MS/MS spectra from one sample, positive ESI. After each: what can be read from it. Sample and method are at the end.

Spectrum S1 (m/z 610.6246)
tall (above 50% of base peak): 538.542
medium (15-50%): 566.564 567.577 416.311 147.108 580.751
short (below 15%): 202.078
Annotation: Reads as inorganic or metal-containing ion. Retention 1154 s.

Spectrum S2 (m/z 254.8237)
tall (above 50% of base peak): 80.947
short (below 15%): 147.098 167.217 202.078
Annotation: Probably not a sample metabolite as such: salt cluster ion, Cl4Na5+. A better scan would help confirm this. Retention 1154 s.

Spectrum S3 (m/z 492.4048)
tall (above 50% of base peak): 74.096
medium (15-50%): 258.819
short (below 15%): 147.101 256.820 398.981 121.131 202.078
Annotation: Fragments with one fitting formula: 74.096 C4H12N+. Candidate ion formulas, none certain: C30H54NO4+ 0.35. Retention 1154 s.

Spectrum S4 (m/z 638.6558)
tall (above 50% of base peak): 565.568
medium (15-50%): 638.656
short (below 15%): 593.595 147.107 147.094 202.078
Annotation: Reads as inorganic or metal-containing ion. Retention 1155 s.

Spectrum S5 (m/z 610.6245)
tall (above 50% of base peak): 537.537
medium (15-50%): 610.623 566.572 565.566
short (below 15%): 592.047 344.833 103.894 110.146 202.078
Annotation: Reads as inorganic or metal-containing ion. Retention 1155 s.

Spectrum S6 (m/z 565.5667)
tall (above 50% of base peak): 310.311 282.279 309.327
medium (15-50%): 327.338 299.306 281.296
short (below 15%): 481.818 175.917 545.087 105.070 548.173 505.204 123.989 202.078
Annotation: The ion is C36H73N2O2+. Retention 1156 s.

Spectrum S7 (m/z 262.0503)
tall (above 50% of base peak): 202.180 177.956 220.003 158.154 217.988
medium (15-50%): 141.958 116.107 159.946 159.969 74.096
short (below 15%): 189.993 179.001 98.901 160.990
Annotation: Mass differences fit C3H6 to 220.003. Retention 1156 s.

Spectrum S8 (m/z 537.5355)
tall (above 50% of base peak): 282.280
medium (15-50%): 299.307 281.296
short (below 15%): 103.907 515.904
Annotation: Likely N-[2-(hexadecanoylamino)ethyl]hexadecanamide, CCCCCCCCCCCCCCCC(=O)NCCNC(=O)CCCCCCCCCCCCCCC or a close isomer (C34H68N2O2, [M+H]+). Likely class: Fatty Acyls. Retention 1156 s.
Assigned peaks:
- 282.280 C18H36NO+
Ranked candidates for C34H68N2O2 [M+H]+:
- N-[2-(hexadecanoylamino)ethyl]hexadecanamide, CCCCCCCCCCCCCCCC(=O)NCCNC(=O)CCCCCCCCCCCCCCC 0.72
- 2-hexyl-N-[2-(2-hexyldecanoylamino)ethyl]decanamide, CCCCCCCCC(CCCCCC)C(=O)NCCNC(=O)C(CCCCCC)CCCCCCCC 0.04
- something else 0.24

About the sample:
Mass spectrometer: Orbitrap ID-X
Sample: method: reverse phase, positive mode, MS/MS without DDA, Orbitrap ID-X; run type: pooled QC
Data set: Komagataella phaffii lipids RP IDX
MassIVE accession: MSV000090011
